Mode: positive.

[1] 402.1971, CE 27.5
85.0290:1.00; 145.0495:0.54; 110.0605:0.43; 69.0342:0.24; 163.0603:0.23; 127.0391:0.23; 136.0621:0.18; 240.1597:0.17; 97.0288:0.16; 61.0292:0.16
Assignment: Tentative composition C15H32NO11+. Estimated probability 0.58.
Peak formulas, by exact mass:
m/z 61.0292 C2H5O2+
m/z 69.0342 C4H5O+
m/z 85.0290 C4H5O2+
m/z 97.0288 C5H5O2+
m/z 127.0391 C6H7O3+
m/z 145.0495 C6H9O4+
m/z 163.0603 C6H11O5+
m/z 240.1597 C13H22NO3+

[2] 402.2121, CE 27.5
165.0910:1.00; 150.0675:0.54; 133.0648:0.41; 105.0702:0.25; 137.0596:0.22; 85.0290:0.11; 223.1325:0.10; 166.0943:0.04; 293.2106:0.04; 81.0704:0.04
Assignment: C19H32NO8+; most likely C19H28O8 as [M+NH4]+. No structure assigned. Estimated probability 0.81.
Peak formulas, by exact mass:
m/z 81.0704 C6H9+
m/z 85.0290 C4H5O2+
m/z 105.0702 C8H9+
m/z 133.0648 C9H9O+
m/z 137.0596 C8H9O2+
m/z 150.0675 C9H10O2+•
m/z 165.0910 C10H13O2+
m/z 223.1325 C13H19O3+
m/z 293.2106 C18H29O3+

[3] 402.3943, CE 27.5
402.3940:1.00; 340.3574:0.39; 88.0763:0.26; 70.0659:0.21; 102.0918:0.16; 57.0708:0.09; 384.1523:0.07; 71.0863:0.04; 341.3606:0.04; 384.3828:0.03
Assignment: [M+H]+ of C24H51NO3; a weak lead is 2-[2-(2-hydroxyethoxy)ethyl-octadecylamino]ethanol, CCCCCCCCCCCCCCCCCCN(CCO)CCOCCO or something close to it. Class: Organonitrogen compounds. Estimated probability 0.62.
Possible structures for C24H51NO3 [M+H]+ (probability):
62% 2-[2-(2-hydroxyethoxy)ethyl-octadecylamino]ethanol, CCCCCCCCCCCCCCCCCCN(CCO)CCOCCO
38% not listed
Peak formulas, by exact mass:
m/z 57.0708 C4H9+
m/z 70.0659 C4H8N+
m/z 71.0863 C5H11+
m/z 88.0763 C4H10NO+
m/z 102.0918 C5H12NO+
m/z 340.3574 C22H46NO+ (C2H6O2 lost)
m/z 384.3828 C24H50NO2+ (H2O lost)
m/z 402.3940 C24H52NO3+ (precursor)

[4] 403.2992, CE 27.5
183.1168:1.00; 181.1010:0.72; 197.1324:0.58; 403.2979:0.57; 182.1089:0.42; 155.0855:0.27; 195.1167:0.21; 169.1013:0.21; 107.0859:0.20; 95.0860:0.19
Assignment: Tentative composition C29H39O+. Estimated probability 0.83.
Peak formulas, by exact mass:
m/z 95.0860 C7H11+
m/z 107.0859 C8H11+
m/z 155.0855 C12H11+
m/z 169.1013 C13H13+
m/z 181.1010 C14H13+
m/z 182.1089 C14H14+•
m/z 183.1168 C14H15+
m/z 195.1167 C15H15+
m/z 197.1324 C15H17+
m/z 403.2979 C29H39O+ (precursor)

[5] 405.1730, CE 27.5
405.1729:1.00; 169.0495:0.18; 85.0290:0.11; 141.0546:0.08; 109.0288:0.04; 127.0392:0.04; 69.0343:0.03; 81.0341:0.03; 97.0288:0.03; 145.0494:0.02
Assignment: Formula candidates: C16H30NaO10+ (81% of fragment height). Small ions: 141.0546 C7H9O3+, 127.0392 C6H7O3+, 109.0288 C6H5O2+, 97.0288 C5H5O2+, 85.0290 C4H5O2+, 81.0341 C5H5O+.

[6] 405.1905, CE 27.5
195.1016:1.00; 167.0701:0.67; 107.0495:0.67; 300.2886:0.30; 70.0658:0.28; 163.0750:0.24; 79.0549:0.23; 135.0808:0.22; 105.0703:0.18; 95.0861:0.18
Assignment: Small ions: 135.0808 C9H11O+, 107.0495 C7H7O+, 105.0703 C8H9+, 95.0861 C7H11+, 79.0549 C6H7+, 70.0658 C4H8N+. Possible markers: 70.0658 (proline immonium).

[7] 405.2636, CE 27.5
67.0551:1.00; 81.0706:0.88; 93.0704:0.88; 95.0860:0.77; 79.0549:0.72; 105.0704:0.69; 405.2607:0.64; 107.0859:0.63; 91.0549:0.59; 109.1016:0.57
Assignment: Small ions: 109.1016 C8H13+, 107.0859 C8H11+, 105.0704 C8H9+, 95.0860 C7H11+, 93.0704 C7H9+, 91.0549 C7H7+, 81.0706 C6H9+, 79.0549 C6H7+. Possible markers: 91.0549 (benzyl or tropylium).

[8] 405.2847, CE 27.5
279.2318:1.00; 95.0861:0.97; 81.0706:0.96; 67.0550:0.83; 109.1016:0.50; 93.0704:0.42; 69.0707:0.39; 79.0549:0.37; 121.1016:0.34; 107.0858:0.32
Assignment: Formula candidates: C21H41O7+ (79% of fragment height). Top candidate: [M+H]+ of C21H40O7. Assuming C21H41O7+: fragments: 279.2318 C18H31O2+, 121.1016 C9H13+, 109.1016 C8H13+, 107.0858 C8H11+, 95.0861 C7H11+, 93.0704 C7H9+, 81.0706 C6H9+, 79.0549 C6H7+, 69.0707 C5H9+, 67.0550 C5H7+.

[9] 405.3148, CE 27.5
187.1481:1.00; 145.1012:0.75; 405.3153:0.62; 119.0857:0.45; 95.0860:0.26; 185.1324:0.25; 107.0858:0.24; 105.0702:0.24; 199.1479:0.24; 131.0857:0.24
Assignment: Small ions: 145.1012 C11H13+, 131.0857 C10H11+, 119.0857 C9H11+, 107.0858 C8H11+, 105.0702 C8H9+, 95.0860 C7H11+.

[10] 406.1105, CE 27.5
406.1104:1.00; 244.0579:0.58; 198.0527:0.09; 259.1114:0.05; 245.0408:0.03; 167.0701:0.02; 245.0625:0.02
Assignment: C17H21NNaO9+; most likely C17H21NO9 as [M+Na]+. No structure assigned. Estimated probability 0.84.
Peak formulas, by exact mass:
m/z 198.0527 C10H9NNaO2+
m/z 244.0579 C11H11NNaO4+
m/z 406.1104 C17H21NNaO9+ (precursor)

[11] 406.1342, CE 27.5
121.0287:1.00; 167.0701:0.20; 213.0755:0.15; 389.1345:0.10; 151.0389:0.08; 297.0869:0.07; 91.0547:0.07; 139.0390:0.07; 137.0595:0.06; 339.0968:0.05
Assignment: Tentative composition C16H24NO11+. Estimated probability 0.61.
Peak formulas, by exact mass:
m/z 91.0547 C7H7+
m/z 121.0287 C7H5O2+
m/z 137.0595 C8H9O2+
m/z 139.0390 C7H7O3+
m/z 151.0389 C8H7O3+
m/z 167.0701 C9H11O3+
m/z 213.0755 C10H13O5+

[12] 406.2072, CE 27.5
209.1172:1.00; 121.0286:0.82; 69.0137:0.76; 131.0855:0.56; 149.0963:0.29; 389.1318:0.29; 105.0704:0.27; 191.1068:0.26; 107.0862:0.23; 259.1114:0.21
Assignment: C18H32NO9+; most likely C18H28O9 as [M+NH4]+. No structure assigned. Estimated probability 0.86.
Possible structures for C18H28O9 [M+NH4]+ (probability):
20% O=C(O)CC1CCC(=O)C1CC=CCCOC1C(CO)OC(O)C(O)C1O
7% 12:4+3O fatty acyl hexoside, O=C(O)CC1CCC(=O)C1CC=CCCOC1OC(CO)C(O)C(O)C1O
5% beta-Glucopyranosyl-11-hydroxyjasmonic acid, CC(C=CCC1C(=O)CCC1CC(=O)O)OC1OC(CO)C(O)C(O)C1O
5% CC=CC(CC1C(=O)CCC1CC(=O)O)OC1OC(CO)C(O)C(O)C1O
5% O=C(O)CC1CCC(=O)C1CC=CCCOC1(O)C(CO)OCC(O)C1O
58% not listed
Peak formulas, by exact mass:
m/z 105.0704 C8H9+
m/z 107.0862 C8H11+
m/z 121.0286 C7H5O2+
m/z 131.0855 C10H11+
m/z 149.0963 C10H13O+
m/z 191.1068 C12H15O2+
m/z 209.1172 C12H17O3+

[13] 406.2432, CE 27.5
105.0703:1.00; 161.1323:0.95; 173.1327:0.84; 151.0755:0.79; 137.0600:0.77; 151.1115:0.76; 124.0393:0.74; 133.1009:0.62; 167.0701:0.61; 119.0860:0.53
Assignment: Tentative composition C19H36NO8+. Estimated probability 0.84.
Peak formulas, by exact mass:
m/z 105.0703 C8H9+
m/z 119.0860 C9H11+
m/z 133.1009 C10H13+
m/z 137.0600 C8H9O2+
m/z 151.0755 C9H11O2+
m/z 151.1115 C10H15O+
m/z 161.1323 C12H17+
m/z 167.0701 C9H11O3+
m/z 173.1327 C13H17+

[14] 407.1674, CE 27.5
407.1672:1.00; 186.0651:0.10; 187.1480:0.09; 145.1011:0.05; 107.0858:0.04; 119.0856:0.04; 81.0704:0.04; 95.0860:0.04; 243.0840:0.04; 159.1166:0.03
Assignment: Tentative composition C19H28NaO8+. Estimated probability 0.84.
Peak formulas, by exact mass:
m/z 81.0704 C6H9+
m/z 95.0860 C7H11+
m/z 107.0858 C8H11+
m/z 119.0856 C9H11+
m/z 145.1011 C11H13+
m/z 159.1166 C12H15+
m/z 186.0651 C10H11NaO2+•
m/z 187.1480 C14H19+
m/z 243.0840 C9H16NaO6+
m/z 407.1672 C19H28NaO8+ (precursor)

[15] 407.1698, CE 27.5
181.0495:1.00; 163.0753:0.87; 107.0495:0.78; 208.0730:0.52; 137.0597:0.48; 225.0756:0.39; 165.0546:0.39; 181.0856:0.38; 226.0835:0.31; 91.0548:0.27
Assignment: [M+H]+ of C21H26O8; a weak lead is COc1cc(CCCO)ccc1OC(CO)C(=O)c1cc(OC)c(O)c(OC)c1 or something close to it. Estimated probability 0.51.
Possible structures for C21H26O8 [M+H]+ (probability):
38% COc1cc(CCCO)ccc1OC(CO)C(=O)c1cc(OC)c(O)c(OC)c1
62% not listed
Peak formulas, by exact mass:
m/z 91.0548 C7H7+
m/z 107.0495 C7H7O+
m/z 137.0597 C8H9O2+
m/z 163.0753 C10H11O2+
m/z 165.0546 C9H9O3+
m/z 181.0495 C9H9O4+
m/z 181.0856 C10H13O3+
m/z 208.0730 C11H12O4+•
m/z 225.0756 C11H13O5+
m/z 226.0835 C11H14O5+•

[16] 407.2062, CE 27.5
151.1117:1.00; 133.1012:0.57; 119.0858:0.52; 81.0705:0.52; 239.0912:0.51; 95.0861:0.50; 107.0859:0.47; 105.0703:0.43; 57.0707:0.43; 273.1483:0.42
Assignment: Tentative composition C22H31O7+. Estimated probability 0.89.
Peak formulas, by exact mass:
m/z 57.0707 C4H9+
m/z 81.0705 C6H9+
m/z 95.0861 C7H11+
m/z 105.0703 C8H9+
m/z 107.0859 C8H11+
m/z 119.0858 C9H11+
m/z 133.1012 C10H13+
m/z 151.1117 C10H15O+
m/z 239.0912 C12H15O5+
m/z 273.1483 C17H21O3+

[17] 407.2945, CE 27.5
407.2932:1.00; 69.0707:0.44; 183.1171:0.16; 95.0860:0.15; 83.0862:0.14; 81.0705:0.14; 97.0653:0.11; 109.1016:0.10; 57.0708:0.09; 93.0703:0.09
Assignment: Small ions: 109.1016 C8H13+, 97.0653 C6H9O+, 95.0860 C7H11+, 93.0703 C7H9+, 83.0862 C6H11+, 81.0705 C6H9+.

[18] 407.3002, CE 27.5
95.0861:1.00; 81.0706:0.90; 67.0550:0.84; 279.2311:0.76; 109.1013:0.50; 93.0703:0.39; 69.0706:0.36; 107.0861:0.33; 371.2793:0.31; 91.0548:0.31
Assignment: A weak lead: MG 18:0;O3, C21H42O7, [M+H]+. Estimated probability 0.51.
Peak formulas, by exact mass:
m/z 67.0550 C5H7+
m/z 69.0706 C5H9+
m/z 81.0706 C6H9+
m/z 91.0548 C7H7+
m/z 93.0703 C7H9+
m/z 95.0861 C7H11+
m/z 107.0861 C8H11+
m/z 109.1013 C8H13+
m/z 371.2793 C21H39O5+ (2 H2O lost)

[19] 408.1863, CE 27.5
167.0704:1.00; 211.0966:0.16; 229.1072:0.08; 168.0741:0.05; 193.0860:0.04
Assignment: [M+NH4]+ of C17H26O10; a weak lead is COc1cc(CC(O)CO)cc(OC)c1OC1OC(CO)C(O)C(O)C1O or something close to it. Estimated probability 0.53.
Possible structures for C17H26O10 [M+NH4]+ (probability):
53% COc1cc(CC(O)CO)cc(OC)c1OC1OC(CO)C(O)C(O)C1O
10% Todatriol glucoside, COc1cc(CC(O)COC2OC(CO)C(O)C(O)C2O)cc(O)c1OC
6% COc1cc(CC(O)COC2OC(CO)C(O)C(O)C2O)cc(OC)c1O
31% not listed
Peak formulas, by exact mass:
m/z 167.0704 C9H11O3+
m/z 211.0966 C11H15O4+
m/z 229.1072 C11H17O5+

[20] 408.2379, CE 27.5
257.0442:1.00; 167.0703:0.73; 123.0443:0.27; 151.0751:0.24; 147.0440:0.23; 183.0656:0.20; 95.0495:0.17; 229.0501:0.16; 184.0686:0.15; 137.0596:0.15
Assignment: C22H34NO6+; most likely C22H30O6 as [M+NH4]+. No structure assigned. Estimated probability 0.83.
Peak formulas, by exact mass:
m/z 95.0495 C6H7O+
m/z 123.0443 C7H7O2+
m/z 137.0596 C8H9O2+
m/z 147.0440 C9H7O2+
m/z 151.0751 C9H11O2+
m/z 167.0703 C9H11O3+
m/z 183.0656 C9H11O4+

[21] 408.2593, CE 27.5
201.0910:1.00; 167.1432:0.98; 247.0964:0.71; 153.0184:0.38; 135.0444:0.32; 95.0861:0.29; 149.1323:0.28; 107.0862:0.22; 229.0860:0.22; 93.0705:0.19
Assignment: Small ions: 167.1432 C11H19O+, 149.1323 C11H17+, 107.0862 C8H11+, 95.0861 C7H11+, 93.0705 C7H9+.

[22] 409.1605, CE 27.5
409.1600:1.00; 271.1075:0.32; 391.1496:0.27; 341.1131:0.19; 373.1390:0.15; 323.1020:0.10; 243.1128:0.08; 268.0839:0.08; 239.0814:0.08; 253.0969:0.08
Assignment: Tentative composition C19H25N2O8+. Estimated probability 0.81.
Peak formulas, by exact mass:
m/z 243.1128 C14H15N2O2+
m/z 271.1075 C15H15N2O3+
m/z 323.1020 C18H15N2O4+ (CH10O4 lost)
m/z 341.1131 C18H17N2O5+ (CH8O3 lost)
m/z 373.1390 C19H21N2O6+ (2 H2O lost)
m/z 391.1496 C19H23N2O7+ (H2O lost)
m/z 409.1600 C19H25N2O8+ (precursor)

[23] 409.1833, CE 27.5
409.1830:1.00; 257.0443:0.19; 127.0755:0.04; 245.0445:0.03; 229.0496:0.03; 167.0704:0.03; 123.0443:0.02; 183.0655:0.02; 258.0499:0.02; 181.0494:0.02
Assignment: Small ions: 127.0755 C7H11O2+, 123.0443 C7H7O2+.

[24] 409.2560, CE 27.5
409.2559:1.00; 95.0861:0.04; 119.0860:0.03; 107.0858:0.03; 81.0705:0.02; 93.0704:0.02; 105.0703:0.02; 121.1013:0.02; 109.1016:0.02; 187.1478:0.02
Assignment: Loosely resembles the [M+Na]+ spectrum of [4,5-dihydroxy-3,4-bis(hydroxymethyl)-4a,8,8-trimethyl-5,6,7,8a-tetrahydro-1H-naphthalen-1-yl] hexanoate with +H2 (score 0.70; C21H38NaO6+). Formula candidates: C21H36F3O4+ (91% of fragment height); C21H38NaO6+ (91% of fragment height). Small ions: 121.1013 C9H13+, 119.0860 C9H11+, 109.1016 C8H13+, 107.0858 C8H11+, 105.0703 C8H9+, 95.0861 C7H11+, 93.0704 C7H9+, 81.0705 C6H9+.

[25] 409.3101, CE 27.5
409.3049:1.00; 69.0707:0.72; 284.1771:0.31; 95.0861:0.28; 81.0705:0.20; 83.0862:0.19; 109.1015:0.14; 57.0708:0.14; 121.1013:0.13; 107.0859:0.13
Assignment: Small ions: 121.1013 C9H13+, 109.1015 C8H13+, 107.0859 C8H11+, 95.0861 C7H11+, 83.0862 C6H11+, 81.0705 C6H9+.

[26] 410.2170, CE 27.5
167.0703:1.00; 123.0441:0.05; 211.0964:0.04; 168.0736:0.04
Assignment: C21H32NO7+; most likely C21H28O7 as [M+NH4]+. No structure assigned. Estimated probability 0.90.
Peak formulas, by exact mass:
m/z 123.0441 C7H7O2+
m/z 167.0703 C9H11O3+
m/z 211.0964 C11H15O4+

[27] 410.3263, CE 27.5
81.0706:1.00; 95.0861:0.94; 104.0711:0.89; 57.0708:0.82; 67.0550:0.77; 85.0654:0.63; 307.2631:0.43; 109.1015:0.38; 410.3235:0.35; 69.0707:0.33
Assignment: C24H44NO4+; most likely C24H43NO4 as [M+H]+. No structure assigned. Estimated probability 0.85.
Peak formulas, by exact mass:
m/z 57.0708 C4H9+
m/z 67.0550 C5H7+
m/z 69.0707 C5H9+
m/z 81.0706 C6H9+
m/z 85.0654 C5H9O+
m/z 95.0861 C7H11+
m/z 104.0711 C4H10NO2+
m/z 109.1015 C8H13+
m/z 307.2631 C20H35O2+
m/z 410.3235 C24H44NO4+ (precursor)

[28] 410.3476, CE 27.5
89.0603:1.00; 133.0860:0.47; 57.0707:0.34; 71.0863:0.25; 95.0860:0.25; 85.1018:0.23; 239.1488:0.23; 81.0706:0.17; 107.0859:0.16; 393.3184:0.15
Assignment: [M+NH4]+ of C21H44O6; a weak lead is 2-[2-[2-[2-(2-undecoxyethoxy)ethoxy]ethoxy]ethoxy]ethanol, CCCCCCCCCCCOCCOCCOCCOCCOCCO or something close to it. Estimated probability 0.50.
Possible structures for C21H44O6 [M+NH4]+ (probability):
50% 2-[2-[2-[2-(2-undecoxyethoxy)ethoxy]ethoxy]ethoxy]ethanol, CCCCCCCCCCCOCCOCCOCCOCCOCCO
6% CC(C)CCCCCCCCOCCOCCOCCOCCOCCO
5% CCCCCCCC(C)CCOCCOCCOCCOCCOCCO
5% CCC(C)CCCCCCCOCCOCCOCCOCCOCCO
34% not listed
Peak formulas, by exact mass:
m/z 57.0707 C4H9+
m/z 71.0863 C5H11+
m/z 81.0706 C6H9+
m/z 85.1018 C6H13+
m/z 95.0860 C7H11+
m/z 107.0859 C8H11+
m/z 239.1488 C10H23O6+

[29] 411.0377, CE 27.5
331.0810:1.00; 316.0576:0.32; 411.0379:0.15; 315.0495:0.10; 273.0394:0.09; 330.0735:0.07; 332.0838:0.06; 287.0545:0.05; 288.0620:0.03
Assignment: [M+H]+ of C17H14O10S; a weak lead is Rhamnazin 3-O-sulfate, COc1cc(O)c2c(=O)c(OS(=O)(=O)O)c(-c3ccc(O)c(OC)c3)oc2c1 or something close to it. Estimated probability 0.51.
Peak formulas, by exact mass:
m/z 273.0394 C14H9O6+
m/z 287.0545 C15H11O6+
m/z 315.0495 C16H11O7+ (CH4O3S lost)
m/z 316.0576 C16H12O7+•
m/z 331.0810 C17H15O7+ (SO3 lost)
m/z 411.0379 C17H15O10S+ (precursor)

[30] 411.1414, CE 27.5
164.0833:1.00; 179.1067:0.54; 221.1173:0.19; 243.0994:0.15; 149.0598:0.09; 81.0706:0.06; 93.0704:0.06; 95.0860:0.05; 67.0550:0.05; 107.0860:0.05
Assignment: Formula candidates: C16H28O10P+ (83% of fragment height); C21H24NaO7+ (83% of fragment height). Top candidate: [M+H]+ of C16H27O10P. Assuming C16H28O10P+: assigned ions: 243.0994 C8H20O6P+, 221.1173 C13H17O3+, 179.1067 C11H15O2+, 149.0598 C9H9O2+, 107.0860 C8H11+, 95.0860 C7H11+, 93.0704 C7H9+, 81.0706 C6H9+, 67.0550 C5H7+.

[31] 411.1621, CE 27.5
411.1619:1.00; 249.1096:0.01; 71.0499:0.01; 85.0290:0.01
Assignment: Tentative composition C18H28NaO9+. Estimated probability 0.56.
Peak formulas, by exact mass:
m/z 71.0499 C4H7O+
m/z 85.0290 C4H5O2+
m/z 249.1096 C12H18NaO4+
m/z 411.1619 C18H28NaO9+ (precursor)

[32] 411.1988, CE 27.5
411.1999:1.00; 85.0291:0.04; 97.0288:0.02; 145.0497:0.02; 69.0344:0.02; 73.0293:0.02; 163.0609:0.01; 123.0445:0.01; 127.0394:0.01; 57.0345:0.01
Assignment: Small ions: 145.0497 C6H9O4+, 127.0394 C6H7O3+, 123.0445 C7H7O2+, 97.0288 C5H5O2+, 85.0291 C4H5O2+.

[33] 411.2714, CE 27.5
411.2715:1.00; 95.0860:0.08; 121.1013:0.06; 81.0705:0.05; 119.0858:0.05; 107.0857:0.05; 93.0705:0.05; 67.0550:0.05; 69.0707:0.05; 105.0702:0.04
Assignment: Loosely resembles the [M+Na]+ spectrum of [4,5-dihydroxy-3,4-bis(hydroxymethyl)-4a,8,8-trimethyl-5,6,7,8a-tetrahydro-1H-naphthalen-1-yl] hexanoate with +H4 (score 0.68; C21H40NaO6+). Small ions: 121.1013 C9H13+, 119.0858 C9H11+, 107.0857 C8H11+, 105.0702 C8H9+, 95.0860 C7H11+, 93.0705 C7H9+, 81.0705 C6H9+.

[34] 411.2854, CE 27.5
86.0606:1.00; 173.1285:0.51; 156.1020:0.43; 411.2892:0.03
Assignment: Tentative composition C22H39N2O5+. Estimated probability 0.63.
Peak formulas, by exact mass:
m/z 86.0606 C4H8NO+
m/z 156.1020 C8H14NO2+
m/z 173.1285 C8H17N2O2+
m/z 411.2892 C22H39N2O5+ (precursor)

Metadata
Species named by the depositors: Callistemon rigidus
Acquired on: Q Exactive
Data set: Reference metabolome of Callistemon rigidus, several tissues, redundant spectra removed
